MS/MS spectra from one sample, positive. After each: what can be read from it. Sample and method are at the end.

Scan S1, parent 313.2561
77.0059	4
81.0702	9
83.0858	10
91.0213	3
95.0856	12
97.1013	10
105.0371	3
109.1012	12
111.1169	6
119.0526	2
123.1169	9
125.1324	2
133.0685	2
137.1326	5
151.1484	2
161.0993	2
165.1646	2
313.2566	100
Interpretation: Best ion formula, uncertain: C19H37OS+. Retention 675 s.
Annotated peaks: 77.0059 C2H5OS+; 81.0702 C6H9+; 83.0858 C6H11+; 91.0213 C3H7OS+; 95.0856 C7H11+; 97.1013 C7H13+; 105.0371 C4H9OS+; 109.1012 C8H13+; 111.1169 C8H15+; 119.0526 C5H11OS+; 123.1169 C9H15+; 125.1324 C9H17+; 133.0685 C6H13OS+; 137.1326 C10H17+; 151.1484 C11H19+; 161.0993 C8H17OS+; 165.1646 C12H21+; 313.2566 C19H37OS+ precursor

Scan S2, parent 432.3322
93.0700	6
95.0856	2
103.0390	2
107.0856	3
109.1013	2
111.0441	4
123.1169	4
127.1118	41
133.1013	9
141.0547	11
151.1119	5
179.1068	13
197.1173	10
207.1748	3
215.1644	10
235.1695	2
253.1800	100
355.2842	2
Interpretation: C23H46NO6+; most likely C23H42O6 as [M+NH4]+. No structure assigned. Much of the strong signal is not assigned to this ion. Retention 660 s.

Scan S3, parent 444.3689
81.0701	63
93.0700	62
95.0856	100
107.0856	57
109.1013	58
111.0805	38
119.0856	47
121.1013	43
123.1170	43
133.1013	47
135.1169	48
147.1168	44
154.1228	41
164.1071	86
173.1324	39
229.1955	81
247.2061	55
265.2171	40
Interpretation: Best ion formula, uncertain: C25H50NO5+. This scan alone may not settle the call. Retention 672 s.
Annotated peaks: 81.0701 C6H9+; 93.0700 C7H9+; 95.0856 C7H11+; 107.0856 C8H11+; 109.1013 C8H13+; 111.0805 C7H11O+; 119.0856 C9H11+; 123.1170 C9H15+; 133.1013 C10H13+; 135.1169 C10H15+; 147.1168 C11H15+; 154.1228 C9H16NO+; 164.1071 C10H14NO+; 173.1324 C13H17+; 229.1955 C17H25+

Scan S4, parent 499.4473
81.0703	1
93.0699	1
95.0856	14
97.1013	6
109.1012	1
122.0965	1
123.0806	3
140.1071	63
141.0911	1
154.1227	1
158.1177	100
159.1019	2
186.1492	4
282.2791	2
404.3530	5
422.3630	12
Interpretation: Best ion formula, uncertain: C29H59N2O4+. Class: Fatty Acyls. Retention 685 s.
Annotated peaks: 95.0856 C7H11+; 97.1013 C7H13+; 140.1071 C8H14NO+; 158.1177 C8H16NO2+; 186.1492 C10H20NO2+; 404.3530 C26H46NO2+ (C3H13NO2 lost); 422.3630 C26H48NO3+ (C3H11NO lost)

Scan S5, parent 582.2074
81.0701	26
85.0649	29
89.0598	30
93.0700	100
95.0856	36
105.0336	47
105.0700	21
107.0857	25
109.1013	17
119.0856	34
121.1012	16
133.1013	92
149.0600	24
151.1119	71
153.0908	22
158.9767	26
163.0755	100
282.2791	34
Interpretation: Reads as siloxane background ion. This scan alone may not settle the call. Retention 677 s.

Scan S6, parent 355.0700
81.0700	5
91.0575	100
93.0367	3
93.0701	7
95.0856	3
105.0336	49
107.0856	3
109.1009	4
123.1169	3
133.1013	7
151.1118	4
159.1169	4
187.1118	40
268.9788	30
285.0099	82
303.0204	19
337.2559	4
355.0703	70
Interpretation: Small ions: 133.1013 C10H13+, 93.0701 C7H9+, 81.0700 C6H9+. Formula: undetermined. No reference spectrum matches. Retention 676 s.

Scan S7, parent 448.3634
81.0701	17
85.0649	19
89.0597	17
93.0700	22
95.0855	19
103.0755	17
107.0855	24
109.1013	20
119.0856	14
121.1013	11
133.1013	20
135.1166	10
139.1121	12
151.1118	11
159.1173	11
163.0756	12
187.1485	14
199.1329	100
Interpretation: C24H50NO6+; most likely C24H46O6 as [M+NH4]+. No structure assigned. This scan alone may not settle the call. Retention 664 s.
Annotated peaks: 81.0701 C6H9+; 85.0649 C5H9O+; 93.0700 C7H9+; 95.0855 C7H11+; 103.0755 C5H11O2+; 107.0855 C8H11+; 109.1013 C8H13+; 119.0856 C9H11+; 133.1013 C10H13+; 135.1166 C10H15+; 139.1121 C9H15O+; 151.1118 C10H15O+; 159.1173 C12H15+; 163.0756 C10H11O2+; 187.1485 C14H19+; 199.1329 C11H19O3+

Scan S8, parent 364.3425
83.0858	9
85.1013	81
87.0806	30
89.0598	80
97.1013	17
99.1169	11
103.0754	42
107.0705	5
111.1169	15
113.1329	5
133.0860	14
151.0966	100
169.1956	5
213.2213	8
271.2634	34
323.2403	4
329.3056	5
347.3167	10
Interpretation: C20H46NO4+; most likely C20H42O4 as [M+NH4]+. No structure assigned. Retention 684 s.
Annotated peaks: 83.0858 C6H11+; 85.1013 C6H13+; 87.0806 C5H11O+; 97.1013 C7H13+; 99.1169 C7H15+; 103.0754 C5H11O2+; 107.0705 C4H11O3+; 111.1169 C8H15+; 113.1329 C8H17+; 151.0966 C6H15O4+; 169.1956 C12H25+; 271.2634 C17H35O2+ (C3H11NO2 lost); 329.3056 C20H41O3+ (H2O + NH3 lost); 347.3167 C20H43O4+ (NH3 lost)
Chance of each structure for C20H42O4 [M+NH4]+: 2-[2-(2-tetradecoxyethoxy)ethoxy]ethanol, CCCCCCCCCCCCCCOCCOCCOCCO: 10%; CCCCCCCCCCCCOCCOCC(C)OCC(C)O (in silico): 6%; other: 84%

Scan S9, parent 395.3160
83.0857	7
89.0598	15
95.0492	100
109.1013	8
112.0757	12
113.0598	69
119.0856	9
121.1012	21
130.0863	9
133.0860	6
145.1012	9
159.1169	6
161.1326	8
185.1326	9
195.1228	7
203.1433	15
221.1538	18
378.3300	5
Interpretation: C24H43O4+; most likely C24H42O4 as [M+H]+. No structure assigned. Retention 673 s.
Annotated peaks: 83.0857 C6H11+; 95.0492 C6H7O+; 109.1013 C8H13+; 113.0598 C6H9O2+; 119.0856 C9H11+; 145.1012 C11H13+; 159.1169 C12H15+; 161.1326 C12H17+; 185.1326 C14H17+; 203.1433 C14H19O+; 221.1538 C14H21O2+

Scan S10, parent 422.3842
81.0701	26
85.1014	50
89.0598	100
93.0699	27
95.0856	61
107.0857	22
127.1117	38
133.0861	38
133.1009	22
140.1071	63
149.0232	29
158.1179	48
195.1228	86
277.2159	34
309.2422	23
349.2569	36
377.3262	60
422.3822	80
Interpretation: Best ion formula, uncertain: C23H52NO5+. Retention 670 s.
Annotated peaks: 81.0701 C6H9+; 85.1014 C6H13+; 93.0699 C7H9+; 95.0856 C7H11+; 107.0857 C8H11+; 127.1117 C8H15O+; 133.1009 C10H13+; 158.1179 C8H16NO2+; 195.1228 C8H19O5+; 377.3262 C21H45O5+ (C2H7N lost); 422.3822 C23H52NO5+ precursor

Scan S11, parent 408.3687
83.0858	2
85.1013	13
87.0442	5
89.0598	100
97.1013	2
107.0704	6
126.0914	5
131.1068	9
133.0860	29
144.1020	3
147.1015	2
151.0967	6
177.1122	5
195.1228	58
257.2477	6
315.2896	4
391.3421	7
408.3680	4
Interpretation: Tentatively 2-[2-[2-(2-tetradecoxyethoxy)ethoxy]ethoxy]ethanol, CCCCCCCCCCCCCCOCCOCCOCCOCCO or a related isomer (C22H46O5, [M+NH4]+). Class: Organooxygen compounds. Retention 681 s.
Annotated peaks: 85.1013 C6H13+; 87.0442 C4H7O2+; 107.0704 C4H11O3+; 131.1068 C7H15O2+; 151.0967 C6H15O4+; 195.1228 C8H19O5+; 315.2896 C19H39O3+ (C3H11NO2 lost); 391.3421 C22H47O5+ (NH3 lost); 408.3680 C22H50NO5+ precursor
Chance of each structure for C22H46O5 [M+NH4]+: 2-[2-[2-(2-tetradecoxyethoxy)ethoxy]ethoxy]ethanol, CCCCCCCCCCCCCCOCCOCCOCCOCCO: 63%; other: 37%

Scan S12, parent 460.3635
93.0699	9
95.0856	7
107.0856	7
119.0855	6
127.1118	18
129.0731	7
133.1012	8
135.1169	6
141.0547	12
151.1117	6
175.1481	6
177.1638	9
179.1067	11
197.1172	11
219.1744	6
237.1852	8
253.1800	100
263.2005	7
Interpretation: C25H50NO6+; most likely C25H46O6 as [M+NH4]+. No structure assigned. Retention 661 s.
Annotated peaks: 93.0699 C7H9+; 95.0856 C7H11+; 107.0856 C8H11+; 119.0855 C9H11+; 127.1118 C8H15O+; 133.1012 C10H13+; 135.1169 C10H15+; 141.0547 C7H9O3+; 151.1117 C10H15O+; 175.1481 C13H19+; 177.1638 C13H21+; 179.1067 C11H15O2+; 197.1172 C11H17O3+; 219.1744 C15H23O+; 237.1852 C15H25O2+; 253.1800 C15H25O3+

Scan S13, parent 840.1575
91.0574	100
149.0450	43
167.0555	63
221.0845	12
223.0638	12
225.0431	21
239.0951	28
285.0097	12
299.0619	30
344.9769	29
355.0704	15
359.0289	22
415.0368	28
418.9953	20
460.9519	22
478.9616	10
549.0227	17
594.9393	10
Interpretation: Reads as siloxane background ion. Retention 677 s.

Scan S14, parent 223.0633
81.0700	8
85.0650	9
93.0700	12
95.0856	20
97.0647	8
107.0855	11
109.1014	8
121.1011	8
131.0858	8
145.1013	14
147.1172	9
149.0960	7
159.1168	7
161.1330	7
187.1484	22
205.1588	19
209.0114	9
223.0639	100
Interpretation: Small ions: 131.0858 C10H11+, 107.0855 C8H11+, 97.0647 C6H9O+, 95.0856 C7H11+, 93.0700 C7H9+, 85.0650 C5H9O+, 81.0700 C6H9+. Formula: undetermined. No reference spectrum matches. Retention 675 s.

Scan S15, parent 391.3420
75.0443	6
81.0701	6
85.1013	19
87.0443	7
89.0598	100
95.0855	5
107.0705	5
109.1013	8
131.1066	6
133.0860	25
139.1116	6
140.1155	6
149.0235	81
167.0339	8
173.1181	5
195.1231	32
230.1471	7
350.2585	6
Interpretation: Tentatively 2-[2-[2-(2-tetradecoxyethoxy)ethoxy]ethoxy]ethanol, CCCCCCCCCCCCCCOCCOCCOCCOCCO or a related isomer (C22H46O5, [M+H]+). Class: Organooxygen compounds. Retention 682 s.
Annotated peaks: 75.0443 C3H7O2+; 81.0701 C6H9+; 85.1013 C6H13+; 87.0443 C4H7O2+; 95.0855 C7H11+; 107.0705 C4H11O3+; 109.1013 C8H13+; 131.1066 C7H15O2+; 139.1116 C9H15O+; 173.1181 C9H17O3+; 195.1231 C8H19O5+
Chance of each structure for C22H46O5 [M+H]+: 2-[2-[2-(2-tetradecoxyethoxy)ethoxy]ethoxy]ethanol, CCCCCCCCCCCCCCOCCOCCOCCOCCO: 35%; other: 65%

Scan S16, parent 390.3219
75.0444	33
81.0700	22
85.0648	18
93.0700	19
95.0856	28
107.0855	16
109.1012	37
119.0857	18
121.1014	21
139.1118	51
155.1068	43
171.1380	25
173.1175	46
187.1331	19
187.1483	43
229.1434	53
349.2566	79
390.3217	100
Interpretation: Best ion formula, uncertain: C21H44NO5+. Retention 683 s.
Annotated peaks: 75.0444 C3H7O2+; 81.0700 C6H9+; 85.0648 C5H9O+; 93.0700 C7H9+; 95.0856 C7H11+; 107.0855 C8H11+; 109.1012 C8H13+; 119.0857 C9H11+; 139.1118 C9H15O+; 155.1068 C9H15O2+; 171.1380 C10H19O2+; 173.1175 C9H17O3+; 187.1331 C10H19O3+; 187.1483 C14H19+; 390.3217 C21H44NO5+ precursor

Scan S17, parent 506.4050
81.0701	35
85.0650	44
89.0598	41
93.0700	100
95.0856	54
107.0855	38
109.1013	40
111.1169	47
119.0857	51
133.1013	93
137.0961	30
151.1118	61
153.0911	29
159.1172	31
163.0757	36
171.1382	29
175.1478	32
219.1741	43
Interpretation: Best ion formula, uncertain: C27H56NO7+. This ion alone may not settle the call. Retention 676 s.
Annotated peaks: 81.0701 C6H9+; 85.0650 C5H9O+; 93.0700 C7H9+; 95.0856 C7H11+; 107.0855 C8H11+; 109.1013 C8H13+; 111.1169 C8H15+; 119.0857 C9H11+; 133.1013 C10H13+; 137.0961 C9H13O+; 151.1118 C10H15O+; 153.0911 C9H13O2+; 159.1172 C12H15+; 163.0757 C10H11O2+; 171.1382 C10H19O2+; 175.1478 C13H19+; 219.1741 C15H23O+

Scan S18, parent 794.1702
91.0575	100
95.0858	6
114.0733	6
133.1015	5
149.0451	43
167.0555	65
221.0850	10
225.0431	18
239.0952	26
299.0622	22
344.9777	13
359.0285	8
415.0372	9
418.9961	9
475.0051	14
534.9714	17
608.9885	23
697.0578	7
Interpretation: Small ions: 133.1015 C10H13+, 95.0858 C7H11+. Formula: undetermined. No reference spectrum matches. Retention 670 s.

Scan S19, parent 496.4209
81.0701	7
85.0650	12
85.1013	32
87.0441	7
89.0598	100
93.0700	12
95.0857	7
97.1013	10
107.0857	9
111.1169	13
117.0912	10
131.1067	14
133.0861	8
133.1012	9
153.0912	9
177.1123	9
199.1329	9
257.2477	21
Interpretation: Tentatively 3,6,9,12,15,18-Hexaoxadotriacontan-1-ol, CCCCCCCCCCCCCCOCCOCCOCCOCCOCCOCCO or a related isomer (C26H54O7, [M+NH4]+). Class: Organooxygen compounds. Retention 677 s.
Annotated peaks: 81.0701 C6H9+; 85.0650 C5H9O+; 85.1013 C6H13+; 87.0441 C4H7O2+; 93.0700 C7H9+; 95.0857 C7H11+; 97.1013 C7H13+; 107.0857 C8H11+; 111.1169 C8H15+; 117.0912 C6H13O2+; 131.1067 C7H15O2+; 133.1012 C10H13+; 153.0912 C9H13O2+; 199.1329 C11H19O3+; 257.2477 C16H33O2+
Chance of each structure for C26H54O7 [M+NH4]+: 3,6,9,12,15,18-Hexaoxadotriacontan-1-ol, CCCCCCCCCCCCCCOCCOCCOCCOCCOCCOCCO: 28%; CCCCCCCCCCCCOCCOCCOCCOCCOCC(C)OCC(C)O (in silico): 4%; other: 68%

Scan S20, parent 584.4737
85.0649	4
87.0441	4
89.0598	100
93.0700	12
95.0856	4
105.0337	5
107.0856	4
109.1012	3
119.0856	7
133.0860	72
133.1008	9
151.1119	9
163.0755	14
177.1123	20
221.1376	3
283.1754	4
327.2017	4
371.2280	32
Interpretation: Tentatively CCCCCCCCCCCCCCOCCOCCOCCOCCOCCOCCOCCOCCO or a related isomer (C30H62O9, [M+NH4]+). Class: Organooxygen compounds. Retention 679 s.
Annotated peaks: 85.0649 C5H9O+; 89.0598 C4H9O2+; 93.0700 C7H9+; 95.0856 C7H11+; 105.0337 C7H5O+; 119.0856 C9H11+; 133.0860 C6H13O3+; 133.1008 C10H13+; 151.1119 C10H15O+; 163.0755 C10H11O2+; 177.1123 C8H17O4+; 283.1754 C12H27O7+; 327.2017 C14H31O8+; 371.2280 C16H35O9+
Chance of each structure for C30H62O9 [M+NH4]+: CCCCCCCCCCCCCCOCCOCCOCCOCCOCCOCCOCCOCCO: 56%; other: 44%

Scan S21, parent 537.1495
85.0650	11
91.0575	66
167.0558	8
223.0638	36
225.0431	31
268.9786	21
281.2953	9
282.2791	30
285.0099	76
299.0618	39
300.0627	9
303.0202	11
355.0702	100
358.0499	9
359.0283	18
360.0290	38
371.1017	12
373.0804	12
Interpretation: Reads as siloxane background ion. Retention 677 s.

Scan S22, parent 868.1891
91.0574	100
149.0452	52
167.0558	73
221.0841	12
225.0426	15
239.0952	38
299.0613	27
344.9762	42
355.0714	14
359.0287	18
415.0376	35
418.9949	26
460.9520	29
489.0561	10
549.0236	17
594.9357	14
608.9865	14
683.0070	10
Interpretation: Reads as siloxane background ion. Retention 680 s.

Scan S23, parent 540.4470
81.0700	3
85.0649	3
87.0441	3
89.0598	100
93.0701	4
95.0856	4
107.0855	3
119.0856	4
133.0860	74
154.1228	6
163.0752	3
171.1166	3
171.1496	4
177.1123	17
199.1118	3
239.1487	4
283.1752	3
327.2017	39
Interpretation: Tentatively CCCCCCCCCCCCCCOCCOCCOCCOCCOCCOCCOCCO or a related isomer (C28H58O8, [M+NH4]+). Class: Organooxygen compounds. Retention 680 s.
Annotated peaks: 93.0701 C7H9+; 95.0856 C7H11+; 154.1228 C9H16NO+; 239.1487 C10H23O6+; 327.2017 C14H31O8+
Chance of each structure for C28H58O8 [M+NH4]+: CCCCCCCCCCCCCCOCCOCCOCCOCCOCCOCCOCCO: 58%; other: 42%

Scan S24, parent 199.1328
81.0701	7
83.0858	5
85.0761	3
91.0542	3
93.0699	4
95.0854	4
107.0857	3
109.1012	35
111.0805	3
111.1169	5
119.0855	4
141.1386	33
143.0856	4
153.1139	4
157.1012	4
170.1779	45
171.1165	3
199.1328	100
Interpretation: Composition C11H19O3+; not identified further. Retention 664 s.

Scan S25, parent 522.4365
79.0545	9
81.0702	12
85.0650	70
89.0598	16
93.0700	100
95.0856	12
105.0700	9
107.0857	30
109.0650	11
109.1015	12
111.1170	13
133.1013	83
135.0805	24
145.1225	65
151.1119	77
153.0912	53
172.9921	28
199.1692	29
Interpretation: Best ion formula, uncertain: C28H60NO7+. This ion alone may not settle the call. Retention 681 s.
Annotated peaks: 79.0545 C6H7+; 81.0702 C6H9+; 85.0650 C5H9O+; 93.0700 C7H9+; 95.0856 C7H11+; 105.0700 C8H9+; 107.0857 C8H11+; 109.0650 C7H9O+; 109.1015 C8H13+; 111.1170 C8H15+; 133.1013 C10H13+; 135.0805 C9H11O+; 145.1225 C8H17O2+; 151.1119 C10H15O+; 153.0912 C9H13O2+; 199.1692 C12H23O2+

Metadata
Source given for the study: environmental samples
MS platform: Q Exactive
Study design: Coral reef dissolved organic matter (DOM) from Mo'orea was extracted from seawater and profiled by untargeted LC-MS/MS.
Material: seawater DOM (PPL extract)
Setting: coral reef, Mo'orea
Method: Q Exactive LC-MS/MS, PPL extract
Data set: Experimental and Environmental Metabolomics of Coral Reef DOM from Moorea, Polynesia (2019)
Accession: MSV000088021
